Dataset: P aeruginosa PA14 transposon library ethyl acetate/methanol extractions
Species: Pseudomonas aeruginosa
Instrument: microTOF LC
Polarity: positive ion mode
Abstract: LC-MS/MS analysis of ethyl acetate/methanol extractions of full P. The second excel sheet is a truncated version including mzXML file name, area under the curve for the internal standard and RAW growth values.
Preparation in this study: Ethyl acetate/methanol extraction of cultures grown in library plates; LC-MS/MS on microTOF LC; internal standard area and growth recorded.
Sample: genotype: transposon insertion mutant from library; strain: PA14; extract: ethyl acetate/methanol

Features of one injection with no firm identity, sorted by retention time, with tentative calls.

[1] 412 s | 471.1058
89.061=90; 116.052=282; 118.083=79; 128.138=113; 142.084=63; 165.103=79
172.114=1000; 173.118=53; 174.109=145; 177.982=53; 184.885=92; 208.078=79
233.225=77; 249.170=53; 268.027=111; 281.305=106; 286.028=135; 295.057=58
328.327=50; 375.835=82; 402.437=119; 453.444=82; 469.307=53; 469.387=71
Best ion formula, uncertain: C26H16N4NaO4+. Another ion of the same compound would help confirm this. Some main peaks are unassigned, so the spectrum may be mixed.

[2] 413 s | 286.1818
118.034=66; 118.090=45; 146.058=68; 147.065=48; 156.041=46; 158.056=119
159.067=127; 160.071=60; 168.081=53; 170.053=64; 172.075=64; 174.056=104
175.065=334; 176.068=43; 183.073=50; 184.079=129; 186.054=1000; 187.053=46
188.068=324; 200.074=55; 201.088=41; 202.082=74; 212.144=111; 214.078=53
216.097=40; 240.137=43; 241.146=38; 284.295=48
Best ion formula, uncertain: C18H24NO2+. Estimated probability 0.55.
Peak assignments: m/z 240.137 C16H18NO+ | m/z 212.144 C15H18N+ | m/z 188.068 C11H10NO2+ | m/z 186.054 C11H8NO2+ | m/z 174.056 C10H8NO2+ | m/z 172.075 C11H10NO+ | m/z 168.081 C12H10N+ | m/z 146.058 C9H8NO+
Candidates for C18H23NO2 [M+H]+, with the chance of each: CCCCCC=CCc1c(C)c(O)c2ccccc2[n+]1[O-] 20% | 1-hydroxy-2-(non-1-en-1-yl)quinolin-4-one, CCCCCCCC=Cc1cc(=O)c2ccccc2n1O 6% | something else 74%

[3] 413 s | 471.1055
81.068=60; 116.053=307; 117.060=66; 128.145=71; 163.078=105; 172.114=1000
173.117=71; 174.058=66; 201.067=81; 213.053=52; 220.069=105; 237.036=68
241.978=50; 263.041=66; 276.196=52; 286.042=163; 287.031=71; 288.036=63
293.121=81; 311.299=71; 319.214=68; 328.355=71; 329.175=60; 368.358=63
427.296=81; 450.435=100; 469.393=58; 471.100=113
Best ion formula, uncertain: C26H16N4NaO4+. Another ion of the same compound would help confirm this. Some main peaks are unassigned, so the spectrum may be mixed.

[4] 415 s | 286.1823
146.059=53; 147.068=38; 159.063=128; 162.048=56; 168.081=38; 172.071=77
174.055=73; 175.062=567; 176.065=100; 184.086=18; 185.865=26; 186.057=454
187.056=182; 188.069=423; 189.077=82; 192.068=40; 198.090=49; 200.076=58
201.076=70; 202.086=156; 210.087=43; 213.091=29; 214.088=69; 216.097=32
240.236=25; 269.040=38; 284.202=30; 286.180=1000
Likely calcium adduct ion: CaC15H29NNa+. Estimated probability 0.79.

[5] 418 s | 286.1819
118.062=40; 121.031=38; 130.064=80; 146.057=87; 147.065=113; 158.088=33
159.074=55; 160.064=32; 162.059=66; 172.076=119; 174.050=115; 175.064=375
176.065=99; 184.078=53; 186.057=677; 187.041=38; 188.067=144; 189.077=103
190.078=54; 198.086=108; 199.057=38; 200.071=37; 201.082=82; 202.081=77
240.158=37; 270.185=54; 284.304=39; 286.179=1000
Likely calcium adduct ion: CaC15H29NNa+. Estimated probability 0.79.

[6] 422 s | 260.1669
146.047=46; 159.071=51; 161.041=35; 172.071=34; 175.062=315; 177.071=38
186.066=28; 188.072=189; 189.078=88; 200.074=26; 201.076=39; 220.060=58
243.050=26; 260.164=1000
Best ion formula, uncertain: C16H22NO2+. Estimated probability 0.77.
Peak assignments: m/z 260.164 C16H22NO2+ (precursor) | m/z 188.072 C11H10NO2+
Candidates for C16H21NO2 [M+H]+, with the chance of each: 2-heptyl-3-hydroxy-4(1H)-Quinolone, CCCCCCCc1nc2ccccc2c(O)c1O 23% | something else 77%

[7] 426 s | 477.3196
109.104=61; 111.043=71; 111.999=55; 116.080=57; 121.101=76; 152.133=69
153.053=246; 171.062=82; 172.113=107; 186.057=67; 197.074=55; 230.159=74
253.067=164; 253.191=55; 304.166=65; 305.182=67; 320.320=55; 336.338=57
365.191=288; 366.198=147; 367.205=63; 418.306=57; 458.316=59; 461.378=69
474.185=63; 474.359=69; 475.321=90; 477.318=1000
Ion C26H46NaO6+, likely [M+Na]+ of C26H46O6; structure open. A better scan would help confirm this. Estimated probability 0.82.
Peak assignments: m/z 477.318 C26H46NaO6+ (precursor) | m/z 367.205 C18H32NaO6+ | m/z 365.191 C18H30NaO6+ | m/z 171.062 C6H12NaO4+ | m/z 153.053 C6H10NaO3+ | m/z 121.101 C9H13+

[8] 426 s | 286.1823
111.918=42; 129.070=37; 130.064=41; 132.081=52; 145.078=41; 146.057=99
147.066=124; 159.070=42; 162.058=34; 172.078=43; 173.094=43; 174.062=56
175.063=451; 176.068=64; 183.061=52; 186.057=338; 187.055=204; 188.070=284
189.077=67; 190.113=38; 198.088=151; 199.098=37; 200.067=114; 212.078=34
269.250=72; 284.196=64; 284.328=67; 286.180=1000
Likely calcium adduct ion: CaC15H29NNa+. Estimated probability 0.79.
